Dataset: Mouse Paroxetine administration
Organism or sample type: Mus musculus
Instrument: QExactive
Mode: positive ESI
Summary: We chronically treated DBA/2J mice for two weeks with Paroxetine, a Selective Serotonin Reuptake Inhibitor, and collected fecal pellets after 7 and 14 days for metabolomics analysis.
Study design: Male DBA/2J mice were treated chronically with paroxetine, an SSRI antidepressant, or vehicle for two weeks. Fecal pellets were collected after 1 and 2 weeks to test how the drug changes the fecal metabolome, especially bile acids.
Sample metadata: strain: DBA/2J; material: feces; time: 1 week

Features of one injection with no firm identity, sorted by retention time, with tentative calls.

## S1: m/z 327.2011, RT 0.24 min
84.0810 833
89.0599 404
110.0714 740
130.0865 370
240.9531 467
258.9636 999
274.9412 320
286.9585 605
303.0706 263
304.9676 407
By mass alone: 89.0599 C4H9O2+, 84.0810 C5H10N+. Commonly read as 89.0599 (polyethylene glycol unit), 84.0810 (lysine or pipecolate immonium), though other structures fit. No formula scored well. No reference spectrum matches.

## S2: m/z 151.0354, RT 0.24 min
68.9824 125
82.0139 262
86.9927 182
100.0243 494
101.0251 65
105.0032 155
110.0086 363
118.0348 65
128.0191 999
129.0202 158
Probably not a sample metabolite as such: magnesium adduct ion, MgC5H7N2O2+. Confidence 0.79.

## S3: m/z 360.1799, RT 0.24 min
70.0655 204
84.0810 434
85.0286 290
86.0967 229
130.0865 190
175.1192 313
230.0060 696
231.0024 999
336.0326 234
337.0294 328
Tentative composition C20H26NO5+. This scan alone may not settle the call. Some main peaks are unassigned, so the spectrum may be mixed.

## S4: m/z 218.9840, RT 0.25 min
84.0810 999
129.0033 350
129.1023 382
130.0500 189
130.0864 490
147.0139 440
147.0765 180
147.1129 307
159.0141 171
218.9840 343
Tentative composition C7H4N2NaO3S+. This spectrum alone may not be enough to confirm it. Some main peaks are unassigned, so the spectrum may be mixed.

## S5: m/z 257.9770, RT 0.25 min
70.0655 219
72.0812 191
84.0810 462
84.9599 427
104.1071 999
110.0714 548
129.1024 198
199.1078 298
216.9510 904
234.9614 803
Likely inorganic or metal-containing ion. This scan alone may not settle the call. Confidence 0.77.

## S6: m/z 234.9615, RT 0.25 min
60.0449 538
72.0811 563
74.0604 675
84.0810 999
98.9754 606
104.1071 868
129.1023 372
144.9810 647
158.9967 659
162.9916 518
No formula scored well. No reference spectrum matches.

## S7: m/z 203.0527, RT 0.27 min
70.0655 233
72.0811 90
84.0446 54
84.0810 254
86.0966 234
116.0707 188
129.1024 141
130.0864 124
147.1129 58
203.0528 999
By mass alone: 84.0446 C4H6NO+. Commonly read as 84.0446 (glutamate or glutamine fragment), though other structures fit. No formula scored well. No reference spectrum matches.

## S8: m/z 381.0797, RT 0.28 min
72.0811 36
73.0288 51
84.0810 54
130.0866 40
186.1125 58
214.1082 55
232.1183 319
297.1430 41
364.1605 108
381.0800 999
By mass alone: 84.0810 C5H10N+, 73.0288 C3H5O2+, 72.0811 C4H10N+. Commonly read as 84.0810 (lysine or pipecolate immonium), though other structures fit. No formula scored well. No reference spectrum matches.

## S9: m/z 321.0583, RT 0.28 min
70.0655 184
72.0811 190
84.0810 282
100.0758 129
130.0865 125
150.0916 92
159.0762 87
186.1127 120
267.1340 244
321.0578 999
By mass alone: 159.0762 C6H11N2O3+, 84.0810 C5H10N+, 72.0811 C4H10N+, 70.0655 C4H8N+. Commonly read as 84.0810 (lysine or pipecolate immonium), 70.0655 (proline immonium), though other structures fit. No formula scored well. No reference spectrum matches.

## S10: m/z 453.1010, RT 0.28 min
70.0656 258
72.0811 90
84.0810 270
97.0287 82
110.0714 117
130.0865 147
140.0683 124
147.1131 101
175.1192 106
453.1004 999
By mass alone: 84.0810 C5H10N+, 72.0811 C4H10N+, 70.0656 C4H8N+. Commonly read as 84.0810 (lysine or pipecolate immonium), 70.0656 (proline immonium), though other structures fit. Candidate ion formulas, none certain: C14H22N4O11P+ (score 0.13, explains 94%). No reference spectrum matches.

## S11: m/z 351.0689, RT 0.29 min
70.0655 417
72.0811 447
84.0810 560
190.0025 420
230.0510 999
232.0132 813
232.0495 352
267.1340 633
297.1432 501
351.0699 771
By mass alone: 84.0810 C5H10N+, 72.0811 C4H10N+, 70.0655 C4H8N+. Commonly read as 84.0810 (lysine or pipecolate immonium), 70.0655 (proline immonium), though other structures fit. No formula scored well. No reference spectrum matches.

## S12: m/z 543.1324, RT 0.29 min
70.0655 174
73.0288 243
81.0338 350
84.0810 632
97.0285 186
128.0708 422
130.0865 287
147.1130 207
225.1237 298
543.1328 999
By mass alone: 84.0810 C5H10N+, 73.0288 C3H5O2+, 70.0655 C4H8N+. Commonly read as 84.0810 (lysine or pipecolate immonium), 70.0655 (proline immonium), though other structures fit. Candidate ion formulas, none certain: C17H28N4O14P+ (score 0.11, explains 100%). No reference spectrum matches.

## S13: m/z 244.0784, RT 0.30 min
70.0655 686 C4H8N+
72.0811 144 C4H10N+
84.0446 131 C4H6NO+
84.0810 665 C5H10N+
112.0506 999
116.0707 246 C5H10NO2+
129.1023 156
130.0864 109 C6H12NO2+
227.1028 171
244.0792 479 C8H15NNaO6+ (precursor)
C8H15NNaO6+; most likely C8H15NO6 as [M+Na]+. No structure assigned. Likely class: Organooxygen compounds. Confidence 0.87.
Candidates for C8H15NO6 [M+Na]+, with the chance of each: N-acetylglucosamine, CC(=O)NC1C(O)OC(CO)C(O)C1O (25%); CN(C=O)C1C(O)OC(CO)C(O)C1O (14%); N-Acetyl-D-Mannosamine, CC(=O)NC(C=O)C(O)C(O)C(O)CO (9%); none of these (52%)

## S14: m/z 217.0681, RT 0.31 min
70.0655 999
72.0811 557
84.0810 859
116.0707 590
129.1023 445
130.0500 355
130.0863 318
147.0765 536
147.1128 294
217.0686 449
By mass alone: 147.0765 C5H11N2O3+, 70.0655 C4H8N+. Commonly read as 70.0655 (proline immonium), though other structures fit. No formula scored well. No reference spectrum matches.

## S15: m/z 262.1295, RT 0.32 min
72.0811 564 C4H10N+
84.0446 334 C4H6NO+
84.0810 999 C5H10N+
86.0966 321 C5H12N+
118.0863 374 C5H12NO2+
130.0864 531 C6H12NO2+
209.1288 474
216.1231 559 C10H18NO4+ (CH2O2 lost)
244.1169 527 C11H18NO5+ (H2O lost)
262.1271 699 C11H20NO6+ (precursor)
The ion is C11H20NO6+. Likely class: Carboxylic acids and derivatives. This scan alone may not settle the call. Confidence 0.95.
Candidates for C11H21NO7 [M+H-H2O]+, with the chance of each: CC(C)C(NCC(=O)C(O)C(O)C(O)CO)C(=O)O (5%); Fructosyl valine, CC(C)C(NC1(CO)OC(CO)C(O)C1O)C(=O)O (4%); N-(1-Deoxy-1-fructosyl)valine, CC(C)C(NCC1(O)OC(CO)C(O)C1O)C(=O)O (4%); none of these (87%)

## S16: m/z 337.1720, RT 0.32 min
70.0655 729 C4H8N+
84.0810 255 C5H10N+
114.0550 215 C5H8NO2+
116.0707 252 C5H10NO2+
159.0766 209 C6H11N2O3+
175.1194 235 C6H15N4O2+
237.0872 647 C11H13N2O4+
243.1704 560
254.1136 401 C11H16N3O4+ (CH9NO3 lost)
337.1716 999 C12H25N4O7+ (precursor)
Tentative composition C12H25N4O7+. Confidence 0.70.
Candidates for C12H24N4O7 [M+H]+, with the chance of each: NC(N)=NCCCC(NCC(=O)C(O)C(O)C(O)CO)C(=O)O (7%); N2-Fructopyranosylarginine, N=C(N)NCCCC(NCC1(O)OCC(O)C(O)C1O)C(=O)O (7%); none of these (86%)

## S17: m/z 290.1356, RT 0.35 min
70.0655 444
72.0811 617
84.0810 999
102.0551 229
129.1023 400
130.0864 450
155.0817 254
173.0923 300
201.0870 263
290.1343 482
Candidate ion formulas, none certain: C11H20N3O6+ (score 0.66, explains 96%). Top candidate: [M+H]+ of C11H19N3O6. Under C11H20N3O6+: main product ions: 201.0870 C8H13N2O4+, 173.0923 C7H13N2O3+, 155.0817 C7H11N2O2+, 130.0864 C6H12NO2+, 102.0551 C4H8NO2+, 84.0810 C5H10N+, 72.0811 C4H10N+, 70.0655 C4H8N+. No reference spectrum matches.

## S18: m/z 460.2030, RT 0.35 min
70.0655 207 C4H8N+
72.0811 579 C4H10N+
84.0810 200 C5H10N+
86.0966 83 C5H12N+
116.0708 66 C5H10NO2+
118.0863 999 C5H12NO2+
129.1023 182
130.0865 75 C6H12NO2+
137.0459 144
147.1131 75
Tentative composition C17H34NO13+. Another ion of the same compound would help confirm this. Confidence 0.85.

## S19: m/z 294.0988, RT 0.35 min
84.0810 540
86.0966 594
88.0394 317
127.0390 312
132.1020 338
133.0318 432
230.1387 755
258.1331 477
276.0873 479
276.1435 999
Tentative composition C14H16NO6+. This spectrum alone may not be enough to confirm it.

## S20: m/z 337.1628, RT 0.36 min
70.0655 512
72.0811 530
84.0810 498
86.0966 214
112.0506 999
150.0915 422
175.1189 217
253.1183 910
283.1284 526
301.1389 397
By mass alone: 86.0966 C5H12N+, 84.0810 C5H10N+, 72.0811 C4H10N+, 70.0655 C4H8N+. Commonly read as 86.0966 (leucine or isoleucine immonium), 84.0810 (lysine or pipecolate immonium), 70.0655 (proline immonium), though other structures fit. No formula scored well. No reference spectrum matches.

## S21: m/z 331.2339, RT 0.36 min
70.0655 999 C4H8N+
72.0811 627 C4H10N+
84.0810 777 C5H10N+
86.0966 759 C5H12N+
129.1023 573
130.0864 631 C6H12NO2+
147.1129 885 C6H15N2O2+
157.1337 721 C8H17N2O+
171.1493 423 C9H19N2O+
331.2344 571 C15H31N4O4+ (precursor)
[M+H]+ of C15H30N4O4; a weak lead is alanylisoleucyllysine, CCC(C)C(NC(=O)C(C)N)C(=O)NC(CCCCN)C(=O)O or something close to it. Likely class: Polypeptides. Confidence 0.51.
Candidates for C15H30N4O4 [M+H]+, with the chance of each: alanylisoleucyllysine, CCC(C)C(NC(=O)C(C)N)C(=O)NC(CCCCN)C(=O)O (8%); alanylleucyllysine, CC(C)CC(NC(=O)C(C)N)C(=O)NC(CCCCN)C(=O)O (6%); none of these (86%)

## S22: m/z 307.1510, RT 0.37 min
70.0655 501 C4H8N+
72.0811 729 C4H10N+
84.0810 999 C5H10N+
86.0966 552 C5H12N+
97.0285 336 C5H5O2+
130.0864 378 C6H12NO2+
132.1020 297 C6H14NO2+
150.0915 408 C9H12NO+
159.1130 769 C7H15N2O2+
253.1183 806 C12H17N2O4+ (3 H2O lost)
C12H23N2O7+; most likely C12H22N2O7 as [M+H]+. No structure assigned. This scan alone may not settle the call. Confidence 0.78.

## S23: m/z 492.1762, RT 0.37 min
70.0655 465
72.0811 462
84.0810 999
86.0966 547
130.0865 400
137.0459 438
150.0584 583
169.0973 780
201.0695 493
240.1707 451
By mass alone: 86.0966 C5H12N+, 84.0810 C5H10N+, 72.0811 C4H10N+, 70.0655 C4H8N+. Commonly read as 86.0966 (leucine or isoleucine immonium), 84.0810 (lysine or pipecolate immonium), 70.0655 (proline immonium), though other structures fit. No formula scored well. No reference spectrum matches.

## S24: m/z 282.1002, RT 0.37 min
81.0337 256 C5H5O+
104.0529 286 C4H10NS+
133.0319 512 C5H9O2S+
150.0585 175 C5H12NO2S+
182.0636 223 C9H12NOS+
190.0712 190 C7H12NO5+ (C3H8OS lost)
200.0740 344 C9H14NO2S+ (CH6O4 lost)
218.0849 280 C9H16NO3S+ (CH2O2 + H2O lost)
246.0796 999 C10H16NO4S+ (2 H2O lost)
264.0899 642 C10H18NO5S+ (H2O lost)
C10H20NO6S+; most likely C10H19NO6S as [M+H]+. No structure assigned. Confidence 0.86.
Candidates for C10H19NO6S [M+H]+, with the chance of each: CSCCC(NCC(=O)C(O)C(O)CO)C(=O)O (12%); none of these (88%)

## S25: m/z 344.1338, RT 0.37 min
127.0390 136 C6H7O3+
136.0758 336 C8H10NO+
148.0758 313 C9H10NO+
165.0548 434 C9H9O3+
182.0813 368 C9H12NO3+
194.0812 157 C10H12NO3+
280.1177 453 C14H18NO5+ (CH2O2 + H2O lost)
308.1124 582 C15H18NO6+ (2 H2O lost)
326.1234 999 C15H20NO7+ (H2O lost)
327.1267 202
Likely N-Fructosyl tyrosine, O=C(O)C(Cc1ccc(O)cc1)NCC1(O)OC(CO)C(O)C1O or a close isomer (C15H21NO8, [M+H]+). Likely class: Carboxylic acids and derivatives. Confidence 0.81.
Candidates for C15H21NO8 [M+H]+, with the chance of each: N-(1-deoxy-fructopyranos-1-yl)-tyrosine betaine, O=C(O)C(Cc1ccc(O)cc1)NCC1(O)OCC(O)C(O)C1O (18%); N-Fructosyl tyrosine, O=C(O)C(Cc1ccc(O)cc1)NCC1(O)OC(CO)C(O)C1O (17%); O=C(O)C(Cc1ccc(O)cc1)NCC(=O)C(O)C(O)C(O)CO (3%); none of these (62%)

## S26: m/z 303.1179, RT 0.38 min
70.0655 222 C4H8N+
72.0811 604 C4H10N+
84.0810 421 C5H10N+
86.0966 325 C5H12N+
129.1023 195
143.1180 148 C7H15N2O+
176.0708 157 C10H10NO2+
194.0813 296 C10H12NO3+
257.1133 999 C11H17N2O5+ (CH2O2 lost)
303.1178 496 C12H19N2O7+ (precursor)
C12H19N2O7+; most likely C12H18N2O7 as [M+H]+. No structure assigned. Likely class: Carboxylic acids and derivatives. Confidence 0.85.

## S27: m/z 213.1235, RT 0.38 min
70.0655 999 C4H8N+
71.0688 42
84.0810 35
116.0707 281 C5H10NO2+ (C5H7NO lost)
120.0808 24
195.0757 22
195.1128 48 C10H15N2O2+ (H2O lost)
213.1235 434 C10H17N2O3+ (precursor)
Likely Pro-Pro, O=C(O)C1CCCN1C(=O)C1CCCN1 or a close isomer (C10H16N2O3, [M+H]+). Likely class: Carboxylic acids and derivatives. Confidence 0.73.
Candidates for C10H16N2O3 [M+H]+, with the chance of each: Pro-Pro, O=C(O)C1CCCN1C(=O)C1CCCN1 (73%); none of these (27%)

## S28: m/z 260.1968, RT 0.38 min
84.0810 999 C5H10N+
86.0966 571 C5H12N+
129.1023 229
130.0500 205 C5H8NO3+
130.0864 87 C6H12NO2+
143.1180 82 C7H15N2O+
147.0765 378 C5H11N2O3+
147.1129 161 C6H15N2O2+
243.1704 107 C12H23N2O3+ (NH3 lost)
260.1974 230 C12H26N3O3+ (precursor)
Likely H-Lys-Leu-OH, CC(C)CC(NC(=O)C(N)CCCCN)C(=O)O or a close isomer (C12H25N3O3, [M+H]+). Likely class: Carboxylic acids and derivatives. Confidence 0.75.
Candidates for C12H25N3O3 [M+H]+, with the chance of each: Lysyl-Isoleucine, CCC(C)C(NC(=O)C(N)CCCCN)C(=O)O (9%); isoleucyl-lysine, CCC(C)C(N)C(=O)NC(CCCCN)C(=O)O (5%); H-Lys-Leu-OH, CC(C)CC(NC(=O)C(N)CCCCN)C(=O)O (5%); 6-amino-2-(2-aminohexanoylamino)hexanoic acid, CCCCC(N)C(=O)NC(CCCCN)C(=O)O (3%); none of these (78%)

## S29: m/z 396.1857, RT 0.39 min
73.0287 159 C3H5O2+
86.0966 200 C5H12N+
132.1020 82 C6H14NO2+
200.1283 453 C10H18NO3+
218.1390 157 C10H20NO4+
228.1233 168 C11H18NO4+
246.1337 999 C11H20NO5+
247.1370 126
311.1595 76
378.1762 116 C16H28NO9+ (H2O lost)
C16H30NO10+; most likely C16H29NO10 as [M+H]+. No structure assigned. Confidence 0.76.

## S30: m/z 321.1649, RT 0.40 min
72.0811 409 C4H10N+
84.0810 206 C5H10N+
86.0966 874 C5H12N+
122.0602 183 C7H8NO+
130.0500 230 C5H8NO3+
132.1021 759 C6H14NO2+
150.0916 270 C9H12NO+
173.1286 478 C8H17N2O2+
186.1126 208 C9H16NO3+
267.1340 999 C13H19N2O4+ (3 H2O lost)
C13H25N2O7+; most likely C13H24N2O7 as [M+H]+. No structure assigned. This scan alone may not settle the call. Confidence 0.82.
